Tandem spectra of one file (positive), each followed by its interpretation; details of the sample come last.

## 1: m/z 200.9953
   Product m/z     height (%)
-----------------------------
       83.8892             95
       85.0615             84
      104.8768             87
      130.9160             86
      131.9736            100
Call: Reads as inorganic or metal-containing ion. Retention time: 0.1 min. CE 50.

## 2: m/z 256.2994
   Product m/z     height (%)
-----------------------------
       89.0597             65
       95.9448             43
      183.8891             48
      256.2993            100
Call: Ion formula probably C17H38N+. Much of the strong signal is not assigned to this ion. The spectrum may be mixed. Retention time: 0.6 min. CE 50.

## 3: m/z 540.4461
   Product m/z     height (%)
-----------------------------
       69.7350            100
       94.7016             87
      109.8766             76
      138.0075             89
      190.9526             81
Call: Ion formula probably C28H62NO8+. A better scan would help confirm this. Much of the strong signal is not assigned to this ion. Retention time: 0.7 min. CE 50.

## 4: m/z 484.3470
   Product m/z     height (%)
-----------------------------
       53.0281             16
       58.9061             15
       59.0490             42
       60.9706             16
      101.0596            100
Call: Ranked ion formulas (unconfirmed): C23H50NO9+, score 0.23. Fragments with one fitting formula: 101.0596 C5H9O2+, 59.0490 C3H7O+. Retention time: 0.8 min. CE 50.

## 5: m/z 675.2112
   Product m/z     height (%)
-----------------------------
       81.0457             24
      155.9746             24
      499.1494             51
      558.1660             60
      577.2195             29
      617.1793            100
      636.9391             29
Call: Unknown. Retention time: 1.6 min. CE 50.

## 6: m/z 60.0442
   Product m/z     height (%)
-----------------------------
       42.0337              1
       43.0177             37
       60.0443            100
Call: Ion formula C2H6NO+; adduct and structure open. Class: Carboximidic acids and derivatives. Retention time: 2.6 min. CE 50.
Annotated peaks: 60.0443 = C2H6NO+ (precursor); 43.0177 = C2H3O+ (loss of NH3)

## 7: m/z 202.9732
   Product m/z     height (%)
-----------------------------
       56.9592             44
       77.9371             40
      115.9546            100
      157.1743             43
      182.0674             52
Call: Reads as inorganic or metal-containing ion. Retention time: 4.3 min. CE 50.

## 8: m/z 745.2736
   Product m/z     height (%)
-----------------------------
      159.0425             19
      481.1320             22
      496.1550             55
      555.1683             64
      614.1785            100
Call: Ranked ion formulas (unconfirmed): C35H45N4O12S+, score 0.10. Retention time: 5.2 min. CE 50.

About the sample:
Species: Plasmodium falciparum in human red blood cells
MS platform: Thermo Orbitrap Exploris 240
Strain: PfD7-GFP
Time: 12 h
Health: infected
Material: red blood cells
Dose: 41 µM
Run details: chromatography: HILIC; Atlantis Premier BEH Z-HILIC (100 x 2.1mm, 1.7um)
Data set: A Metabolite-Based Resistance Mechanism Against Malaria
